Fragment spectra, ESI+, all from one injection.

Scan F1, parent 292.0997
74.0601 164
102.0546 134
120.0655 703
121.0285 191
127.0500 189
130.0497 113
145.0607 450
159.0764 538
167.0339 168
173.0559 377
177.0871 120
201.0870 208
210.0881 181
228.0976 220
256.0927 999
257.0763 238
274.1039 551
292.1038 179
Best ion formula, uncertain: C9H19NNaO8+. This ion alone may not settle the call. Some main peaks are unassigned, so the spectrum may be mixed. Retention time: 2.1 min.

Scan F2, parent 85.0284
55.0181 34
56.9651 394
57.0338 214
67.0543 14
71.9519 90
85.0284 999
Likely formula C4H4O2 ([M+H]+, ion C4H5O2+). Retention time: 2.4 min.

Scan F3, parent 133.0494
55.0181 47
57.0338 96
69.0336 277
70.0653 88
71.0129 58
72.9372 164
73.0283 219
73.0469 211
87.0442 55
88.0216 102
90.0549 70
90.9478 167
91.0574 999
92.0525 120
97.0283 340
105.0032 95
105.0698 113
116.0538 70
Best ion formula, uncertain: C5H9O4+. Some main peaks are unassigned, so the spectrum may be mixed. Retention time: 2.2 min.

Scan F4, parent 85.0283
55.0182 36 C3H3O+ (loss of CH2O)
56.9651 146
57.0338 208 C3H5O+ (loss of CO)
57.0701 7
67.0543 12
71.9519 49
85.0284 999 C4H5O2+ precursor
Likely formula C4H4O2 ([M+H]+, ion C4H5O2+). Retention time: 2.0 min.

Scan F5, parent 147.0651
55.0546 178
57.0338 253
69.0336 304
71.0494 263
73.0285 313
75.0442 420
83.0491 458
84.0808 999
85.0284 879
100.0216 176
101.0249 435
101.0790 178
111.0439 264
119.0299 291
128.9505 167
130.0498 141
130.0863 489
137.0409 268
Mass differences fit 2 H2O to 111.0439, CH2O2 + H2O to 83.0491. Fragments with one fitting formula: 85.0284 C4H5O2+, 84.0808 C5H10N+, 83.0491 C5H7O+, 75.0442 C3H7O2+, 73.0285 C3H5O2+, 71.0494 C4H7O+, 69.0336 C4H5O+, 57.0338 C3H5O+, 55.0546 C4H7+. Often a marker: 84.0808 (lysine or pipecolate immonium); isomers are possible. Retention time: 2.2 min.

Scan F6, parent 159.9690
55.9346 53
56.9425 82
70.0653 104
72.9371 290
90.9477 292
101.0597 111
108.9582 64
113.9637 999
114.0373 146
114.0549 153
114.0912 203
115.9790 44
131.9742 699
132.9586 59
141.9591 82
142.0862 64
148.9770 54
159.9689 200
Likely inorganic or metal-containing ion. Retention time: 2.4 min.

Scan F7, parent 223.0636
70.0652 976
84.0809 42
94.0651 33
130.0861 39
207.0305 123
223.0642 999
Likely metal adduct ion. A better scan would help confirm this. Retention time: 2.3 min.

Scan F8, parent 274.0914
60.0447 288 C2H6NO+
103.0390 149 C4H7O3+
121.0284 999 C7H5O2+
150.0548 147 C8H8NO2+
151.0390 247 C8H7O3+
159.0763 592
166.0499 161 C8H8NO3+
167.0339 969 C8H7O4+
172.0603 230 C7H10NO4+
178.0499 171 C9H8NO3+ (loss of C2H8O4)
179.0339 281 C9H7O4+ (loss of C2H9NO3)
196.0605 311 C9H10NO4+ (loss of C2H6O3)
197.0445 686 C9H9O5+ (loss of C2H7NO2)
214.0708 226 C9H12NO5+ (loss of C2H4O2)
232.0814 195 C9H14NO6+ (loss of C2H2O)
256.0934 744
257.0766 252
274.0914 540 C11H16NO7+ precursor
[M+H-2H2O]+ of C11H19NO9; best candidate, uncertain: N-acetylneuraminate, CC(=O)NC1C(O)CC(O)(C(=O)O)OC1C(O)C(O)CO. Likely class: Organooxygen compounds. Retention time: 2.2 min.
Possible structures (probability): 0.58 N-acetylneuraminate, CC(=O)NC1C(O)CC(O)(C(=O)O)OC1C(O)C(O)CO as [M+H-2H2O]+; 0.18 5-N-Acetyl-2-deoxy-2,3-didehydro-neuraminic acid, CC(=O)NC1C(O)C=C(C(=O)O)OC1C(O)C(O)CO as [M+H-H2O]+; 0.04 CC(=O)NC1C2CC(O)(OC1C(O)C(O)CO)C(=O)O2 as [M+H-H2O]+; 0.20 something else

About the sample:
Organism: Homo sapiens
Treatment: nonsmokers
Material: urine
Method: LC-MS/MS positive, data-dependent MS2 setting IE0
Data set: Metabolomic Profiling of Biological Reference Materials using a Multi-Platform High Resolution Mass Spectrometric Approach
